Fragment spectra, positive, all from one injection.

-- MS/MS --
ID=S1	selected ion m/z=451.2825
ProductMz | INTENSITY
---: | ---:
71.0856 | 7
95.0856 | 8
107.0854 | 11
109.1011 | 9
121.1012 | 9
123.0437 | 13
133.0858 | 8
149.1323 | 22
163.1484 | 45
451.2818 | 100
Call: Tentative composition C27H40NaO4+. Another ion of the same compound would help confirm this. Estimated probability 0.64. RT = 7.4 min.
Peak assignments: 451.2818 = C27H40NaO4+ (precursor) | 163.1484 = C12H19+ | 149.1323 = C11H17+ | 123.0437 = C7H7O2+ | 109.1011 = C8H13+ | 107.0854 = C8H11+ | 95.0856 = C7H11+ | 71.0856 = C5H11+

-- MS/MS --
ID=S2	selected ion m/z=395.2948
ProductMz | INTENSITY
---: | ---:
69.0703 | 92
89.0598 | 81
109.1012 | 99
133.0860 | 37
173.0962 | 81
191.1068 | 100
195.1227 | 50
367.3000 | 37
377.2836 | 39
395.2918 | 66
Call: Precursor loses H2O to 377.2836, CO to 367.3000. By mass alone: 133.0860 C6H13O3+, 109.1012 C8H13+, 89.0598 C4H9O2+, 69.0703 C5H9+. Often a marker: 133.0860 (polyethylene glycol unit), 89.0598 (polyethylene glycol unit); isomers are possible. RT = 7.4 min

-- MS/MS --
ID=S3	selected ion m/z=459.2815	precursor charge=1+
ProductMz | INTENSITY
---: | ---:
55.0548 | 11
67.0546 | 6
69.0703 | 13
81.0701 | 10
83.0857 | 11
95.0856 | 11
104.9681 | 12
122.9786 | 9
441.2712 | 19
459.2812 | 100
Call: Precursor loses H2O to 441.2712. By mass alone: 95.0856 C7H11+, 83.0857 C6H11+, 81.0701 C6H9+, 69.0703 C5H9+, 67.0546 C5H7+. RT = 7.4 min

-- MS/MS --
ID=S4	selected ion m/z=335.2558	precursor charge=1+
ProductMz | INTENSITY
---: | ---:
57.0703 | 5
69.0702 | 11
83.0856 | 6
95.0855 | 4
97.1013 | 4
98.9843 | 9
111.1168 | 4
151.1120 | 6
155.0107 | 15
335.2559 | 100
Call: The ion is C19H36NaO3+. Another ion of the same compound would help confirm this. Estimated probability 0.95. RT = 7.4 min.
Peak assignments: 335.2559 = C19H36NaO3+ (precursor) | 151.1120 = C10H15O+ | 111.1168 = C8H15+ | 97.1013 = C7H13+ | 95.0855 = C7H11+ | 83.0856 = C6H11+ | 69.0702 = C5H9+ | 57.0703 = C4H9+

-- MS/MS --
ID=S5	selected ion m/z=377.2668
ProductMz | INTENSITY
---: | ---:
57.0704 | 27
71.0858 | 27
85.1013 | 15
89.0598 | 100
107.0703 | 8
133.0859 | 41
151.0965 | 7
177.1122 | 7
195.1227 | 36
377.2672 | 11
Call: By mass alone: 151.0965 C6H15O4+, 133.0859 C6H13O3+, 107.0703 C4H11O3+, 89.0598 C4H9O2+, 85.1013 C6H13+, 71.0858 C5H11+, 57.0704 C4H9+. Often a marker: 133.0859 (polyethylene glycol unit), 89.0598 (polyethylene glycol unit); isomers are possible. RT = 7.5 min

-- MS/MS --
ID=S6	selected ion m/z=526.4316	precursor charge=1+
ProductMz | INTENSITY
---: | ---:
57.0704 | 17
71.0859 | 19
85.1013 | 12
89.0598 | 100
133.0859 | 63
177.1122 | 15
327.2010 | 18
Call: Tentatively CCCCCCCCCCCCCOCCOCCOCCOCCOCCOCCOCCO or a related isomer (C27H56O8, [M+NH4]+). Estimated probability 0.70. RT = 7.5 min.
Peak assignments: 327.2010 = C14H31O8+ | 85.1013 = C6H13+ | 71.0859 = C5H11+ | 57.0704 = C4H9+
Structure candidates for C27H56O8 [M+NH4]+, most likely first: CCCCCCCCCCCCCOCCOCCOCCOCCOCCOCCOCCO 70% | CC(C)CCCCCCCCCCOCCOCCOCCOCCOCCOCCOCCO 4% | none of these 26%

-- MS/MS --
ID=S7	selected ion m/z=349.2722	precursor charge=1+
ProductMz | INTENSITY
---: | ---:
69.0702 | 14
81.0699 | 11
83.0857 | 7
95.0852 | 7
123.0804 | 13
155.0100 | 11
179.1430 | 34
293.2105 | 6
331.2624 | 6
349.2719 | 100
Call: Likely formula C22H36O3 ([M+H]+, ion C22H37O3+). Estimated probability 0.86. RT = 7.5 min.
Peak assignments: 349.2719 = C22H37O3+ (precursor) | 331.2624 = C22H35O2+ | 293.2105 = C18H29O3+ | 179.1430 = C12H19O+ | 123.0804 = C8H11O+ | 95.0852 = C7H11+ | 83.0857 = C6H11+ | 81.0699 = C6H9+ | 69.0702 = C5H9+
Structure candidates for C22H36O3 [M+H]+, most likely first: 12,15-Epoxy-13,14-dimethyleicosa-10,12,14-trienoic acid, CCCCCc1oc(C=CCCCCCCCCC(=O)O)c(C)c1C 54% | none of these 46%

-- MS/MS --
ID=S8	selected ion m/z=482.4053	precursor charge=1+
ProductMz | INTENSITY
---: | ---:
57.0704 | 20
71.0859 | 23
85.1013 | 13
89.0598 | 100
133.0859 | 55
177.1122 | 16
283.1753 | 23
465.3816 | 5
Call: Likely formula C25H52O7 ([M+NH4]+, ion C25H56NO7+). Likely class: Organooxygen compounds. Estimated probability 0.89. RT = 7.5 min.
Peak assignments: 283.1753 = C12H27O7+ | 85.1013 = C6H13+ | 71.0859 = C5H11+ | 57.0704 = C4H9+
Structure candidates for C25H52O7 [M+NH4]+, most likely first: CCCCCCCCCCCCCOCCOCCOCCOCCOCCOCCO 28% | CCCCCCCCCCCC(C)OCCOCCOCCOCCOCCOCCO (in silico) 6% | none of these 66%

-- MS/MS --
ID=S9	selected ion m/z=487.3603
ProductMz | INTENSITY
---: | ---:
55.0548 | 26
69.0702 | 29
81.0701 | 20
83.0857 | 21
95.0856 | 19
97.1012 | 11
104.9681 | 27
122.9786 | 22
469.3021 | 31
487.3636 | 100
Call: By mass alone: 97.1012 C7H13+, 95.0856 C7H11+, 83.0857 C6H11+, 81.0701 C6H9+, 69.0702 C5H9+, 55.0548 C4H7+. RT = 7.5 min

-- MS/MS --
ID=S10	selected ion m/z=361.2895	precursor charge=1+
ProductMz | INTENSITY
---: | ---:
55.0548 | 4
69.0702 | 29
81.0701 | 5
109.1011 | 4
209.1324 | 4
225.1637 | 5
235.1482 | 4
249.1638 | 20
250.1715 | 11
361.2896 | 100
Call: Tentative composition C27H37+. Estimated probability 0.78. RT = 7.5 min.
Peak assignments: 361.2896 = C27H37+ (precursor) | 250.1715 = C19H22+• | 249.1638 = C19H21+ | 235.1482 = C18H19+ | 225.1637 = C17H21+ | 209.1324 = C16H17+ | 109.1011 = C8H13+ | 81.0701 = C6H9+ | 69.0702 = C5H9+ | 55.0548 = C4H7+

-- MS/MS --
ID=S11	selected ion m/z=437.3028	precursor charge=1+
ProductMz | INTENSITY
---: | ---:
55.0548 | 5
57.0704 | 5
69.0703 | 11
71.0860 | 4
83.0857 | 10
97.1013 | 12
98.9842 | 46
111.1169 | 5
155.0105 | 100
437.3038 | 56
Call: A weak lead: LPA O-19:1, C22H45O6P, [M+H]+. Estimated probability 0.61. RT = 7.6 min.
Peak assignments: 437.3038 = C22H46O6P+ (precursor) | 155.0105 = C3H8O5P+ | 111.1169 = C8H15+ | 98.9842 = H4O4P+ | 97.1013 = C7H13+ | 83.0857 = C6H11+ | 71.0860 = C5H11+ | 69.0703 = C5H9+ | 57.0704 = C4H9+ | 55.0548 = C4H7+

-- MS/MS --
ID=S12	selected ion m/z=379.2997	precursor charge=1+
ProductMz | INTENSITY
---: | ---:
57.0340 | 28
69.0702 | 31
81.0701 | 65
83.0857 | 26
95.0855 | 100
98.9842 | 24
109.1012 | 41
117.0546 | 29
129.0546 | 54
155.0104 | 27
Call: Tentative composition C27H39O+. A better scan would help confirm this. Estimated probability 0.77. RT = 7.6 min.
Peak assignments: 109.1012 = C8H13+ | 95.0855 = C7H11+ | 83.0857 = C6H11+ | 81.0701 = C6H9+ | 69.0702 = C5H9+ | 57.0340 = C3H5O+

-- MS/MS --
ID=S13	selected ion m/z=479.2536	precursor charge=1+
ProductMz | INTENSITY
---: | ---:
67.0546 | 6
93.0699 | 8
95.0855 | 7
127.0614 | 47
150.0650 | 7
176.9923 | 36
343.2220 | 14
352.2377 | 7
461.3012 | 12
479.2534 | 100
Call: By mass alone: 95.0855 C7H11+, 93.0699 C7H9+, 67.0546 C5H7+. RT = 7.6 min

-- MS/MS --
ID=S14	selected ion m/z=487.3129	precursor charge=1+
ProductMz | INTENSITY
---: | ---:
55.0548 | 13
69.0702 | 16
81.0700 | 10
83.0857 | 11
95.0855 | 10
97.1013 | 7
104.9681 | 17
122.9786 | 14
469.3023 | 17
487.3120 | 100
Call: Precursor loses H2O to 469.3023. By mass alone: 97.1013 C7H13+, 95.0855 C7H11+, 83.0857 C6H11+, 81.0700 C6H9+, 69.0702 C5H9+, 55.0548 C4H7+. RT = 7.6 min

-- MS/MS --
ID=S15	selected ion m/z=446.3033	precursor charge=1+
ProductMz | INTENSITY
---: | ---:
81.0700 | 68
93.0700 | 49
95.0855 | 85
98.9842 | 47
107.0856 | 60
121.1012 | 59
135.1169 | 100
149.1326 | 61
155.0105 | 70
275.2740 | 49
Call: Tentative composition C25H45KNO3+. Another ion of the same compound would help confirm this. Estimated probability 0.74. RT = 7.6 min.
Peak assignments: 275.2740 = C20H35+ | 155.0105 = C5H8KO3+ | 149.1326 = C11H17+ | 135.1169 = C10H15+ | 107.0856 = C8H11+ | 98.9842 = C2H4KO2+ | 95.0855 = C7H11+ | 93.0700 = C7H9+ | 81.0700 = C6H9+

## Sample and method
Source given for the study: environmental samples
Mass spectrometer: Q Exactive
Sample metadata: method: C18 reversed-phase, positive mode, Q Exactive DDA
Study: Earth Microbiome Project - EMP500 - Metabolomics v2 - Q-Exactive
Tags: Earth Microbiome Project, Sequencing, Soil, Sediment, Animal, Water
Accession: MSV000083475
